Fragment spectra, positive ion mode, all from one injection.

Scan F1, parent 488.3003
119.0868 | 9 C9H11+; 133.0651 | 49 C9H9O+; 135.0797 | 13 C9H11O+; 141.0934 | 7; 159.1212 | 3; 177.1261 | 9 C12H17O+; 231.1017 | 14 C14H15O3+; 233.1158 | 3;
249.1110 | 89 C14H17O4+; 281.1447 | 4; 291.1579 | 14 C17H23O4+; 309.1713 | 24 C17H25O5+; 391.3399 | 4; 415.2155 | 28 C24H31O6+; 425.2352 | 8 C26H33O5+; 453.3858 | 3;
471.2748 | 30 C28H39O6+; 488.2971 | 100 C28H42NO6+ (precursor)
Annotation: Ion formula probably C28H42NO6+. Elutes at 1.4 min.

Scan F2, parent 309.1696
79.0571 | 12; 133.0644 | 100 C9H9O+; 141.0681 | 23; 141.0944 | 14; 142.0775 | 19; 147.0802 | 6 C10H11O+; 151.0918 | 11; 187.1111 | 10 C13H15O+;
201.0884 | 7; 231.0997 | 53; 249.1114 | 61 C14H17O4+; 292.2500 | 12; 309.1719 | 4 C17H25O5+ (precursor)
Annotation: Ion formula probably C17H25O5+. A better scan would help confirm this. Elutes at 1.3 min.

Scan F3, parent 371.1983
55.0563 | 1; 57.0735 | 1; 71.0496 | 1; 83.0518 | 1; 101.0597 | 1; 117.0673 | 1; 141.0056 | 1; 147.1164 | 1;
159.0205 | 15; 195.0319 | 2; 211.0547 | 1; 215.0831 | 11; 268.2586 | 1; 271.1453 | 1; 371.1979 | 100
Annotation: Likely metal adduct ion. Elutes at 1.3 min.

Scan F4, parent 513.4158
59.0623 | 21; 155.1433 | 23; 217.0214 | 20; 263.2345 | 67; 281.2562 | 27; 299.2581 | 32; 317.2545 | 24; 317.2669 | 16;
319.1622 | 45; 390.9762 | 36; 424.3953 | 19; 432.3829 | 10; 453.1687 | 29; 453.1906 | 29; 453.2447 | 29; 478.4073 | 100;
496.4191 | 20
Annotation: Ion formula probably C30H57O6+. Another ion of the same compound would help confirm this. Elutes at 1.3 min.

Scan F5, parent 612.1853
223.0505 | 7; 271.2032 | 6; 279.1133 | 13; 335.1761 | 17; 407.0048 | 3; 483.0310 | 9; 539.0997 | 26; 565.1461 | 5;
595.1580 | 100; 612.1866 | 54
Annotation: Neutral losses: NH3 to 595.1580. Tentative formulas, best first: C26H31FN3O13+, score 0.22. Elutes at 1.3 min.

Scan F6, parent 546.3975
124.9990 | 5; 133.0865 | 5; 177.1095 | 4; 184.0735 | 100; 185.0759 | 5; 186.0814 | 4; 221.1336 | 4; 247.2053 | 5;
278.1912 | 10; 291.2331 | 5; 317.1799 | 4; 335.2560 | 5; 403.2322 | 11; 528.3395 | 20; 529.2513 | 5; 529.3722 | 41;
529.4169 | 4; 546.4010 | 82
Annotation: Neutral losses: NH3 to 529.3722. Elutes at 1.5 min.

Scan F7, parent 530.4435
83.0870 | 6 C6H11+; 141.1229 | 8; 151.1126 | 7 C10H15O+; 167.1456 | 9; 179.1392 | 14; 183.1382 | 9 C11H19O2+; 197.1512 | 6; 245.2278 | 24 C18H29+;
249.1111 | 10; 263.2372 | 32 C18H31O+; 281.2478 | 100 C18H33O2+; 299.2576 | 89 C18H35O3+; 317.2678 | 61 C18H37O4+; 325.2794 | 6; 441.3725 | 7 C30H49O2+; 477.3959 | 21 C30H53O4+;
495.3851 | 17; 513.4160 | 31 C30H57O6+
Annotation: Likely formula C30H56O6 ([M+NH4]+, ion C30H60NO6+). Elutes at 1.3 min.

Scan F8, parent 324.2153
97.0686 | 6; 115.0799 | 3; 149.0226 | 71 C8H5O3+; 149.0396 | 15; 205.0889 | 77; 265.1154 | 10; 268.1955 | 5; 279.0954 | 35;
279.1589 | 60 C16H23O4+; 324.2195 | 100 C18H30NO4+ (precursor)
Annotation: Ion formula C18H30NO4+; adduct and structure open. A better scan would help confirm this. Elutes at 1.2 min.

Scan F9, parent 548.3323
86.0973 | 2; 125.0009 | 5 C2H6O4P+; 184.0729 | 50 C5H15NO4P+; 195.0347 | 4; 419.0648 | 2; 475.1306 | 18; 477.3815 | 2; 487.2237 | 1;
505.2088 | 1; 505.2260 | 6; 530.2906 | 1; 531.1990 | 3; 548.3320 | 100 C27H51NO8P+ (precursor)
Annotation: Ion formula probably C27H51NO8P+. Elutes at 1.4 min.

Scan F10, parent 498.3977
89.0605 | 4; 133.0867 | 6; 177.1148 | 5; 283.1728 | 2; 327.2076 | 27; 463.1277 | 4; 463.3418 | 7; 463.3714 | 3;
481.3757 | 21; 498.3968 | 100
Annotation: Ion formula C25H56NO8+; adduct and structure open. A better scan would help confirm this. Elutes at 1.4 min.

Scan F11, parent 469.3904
135.1137 | 3; 149.1353 | 4; 263.2421 | 3; 291.2339 | 15; 303.2615 | 3; 309.2471 | 6; 349.1673 | 11; 349.3482 | 7 C24H45O+;
367.1767 | 5; 367.3484 | 3; 367.3672 | 6; 379.3401 | 3; 397.3509 | 8; 415.3547 | 86 C28H47O2+; 416.3278 | 4; 433.3667 | 80 C28H49O3+;
451.3781 | 14 C28H51O4+; 469.3871 | 100 C28H53O5+ (precursor)
Annotation: Likely formula C28H52O5 ([M+H]+, ion C28H53O5+). Elutes at 1.5 min.

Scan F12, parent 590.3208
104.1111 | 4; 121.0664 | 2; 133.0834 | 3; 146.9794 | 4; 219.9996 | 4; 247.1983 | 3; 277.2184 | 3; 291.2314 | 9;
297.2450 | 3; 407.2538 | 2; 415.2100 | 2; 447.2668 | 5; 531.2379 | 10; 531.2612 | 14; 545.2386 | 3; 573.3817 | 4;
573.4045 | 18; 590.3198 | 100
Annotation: Ion formula probably C30H50NNaO7P+. A better scan would help confirm this. Elutes at 1.4 min.

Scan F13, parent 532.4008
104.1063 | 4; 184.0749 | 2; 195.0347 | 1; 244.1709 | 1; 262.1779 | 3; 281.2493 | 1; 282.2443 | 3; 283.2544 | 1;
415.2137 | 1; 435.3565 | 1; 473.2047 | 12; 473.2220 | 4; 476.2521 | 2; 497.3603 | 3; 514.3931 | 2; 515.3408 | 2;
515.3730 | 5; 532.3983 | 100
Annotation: Neutral losses: H2O to 514.3931. Fragments with one fitting formula: 104.1063 C5H14NO+. Commonly read as 104.1063 (choline), though other structures fit. Elutes at 1.3 min.

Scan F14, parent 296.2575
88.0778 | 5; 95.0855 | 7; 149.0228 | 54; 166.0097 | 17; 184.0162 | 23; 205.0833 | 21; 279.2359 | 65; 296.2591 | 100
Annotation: Ion formula probably C18H34NO2+. A better scan would help confirm this. Some main peaks are unassigned, so the spectrum may be mixed. Elutes at 1.6 min.

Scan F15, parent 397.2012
101.0238 | 4 C4H5O3+; 107.0858 | 12 C8H11+; 119.0854 | 19 C9H11+; 129.0544 | 3 C6H9O3+; 133.0641 | 14 C9H9O+; 133.1002 | 3 C10H13+; 135.0806 | 33 C9H11O+; 145.1014 | 4 C11H13+;
149.0954 | 5 C10H13O+; 157.1004 | 4 C12H13+; 161.0962 | 2 C11H13O+; 171.1161 | 5 C13H15+; 173.0962 | 2 C12H13O+; 199.1116 | 7 C14H15O+; 207.1011 | 30 C12H15O3+; 217.1243 | 2 C14H17O2+;
263.1272 | 30 C15H19O4+; 397.2004 | 100 C24H29O5+ (precursor)
Annotation: Ion formula probably C24H29O5+. Elutes at 1.2 min.
Possible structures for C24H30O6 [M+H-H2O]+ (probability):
  Dimethyldibenzylidene sorbitol, Cc1ccc(C2OC3COC(c4ccc(C)c(C)c4)OC3C(C(O)CO)O2)cc1C: 10%
  Cc1cc(C)cc(C2OC3COC(c4cc(C)cc(C)c4)OC3C(C(O)CO)O2)c1: 3%
  something else: 87%

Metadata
Organism: Homo sapiens
Treatment: aromatase inhibitor therapy
Material: serum
Time: 3 months
Method: positive mode
Clinical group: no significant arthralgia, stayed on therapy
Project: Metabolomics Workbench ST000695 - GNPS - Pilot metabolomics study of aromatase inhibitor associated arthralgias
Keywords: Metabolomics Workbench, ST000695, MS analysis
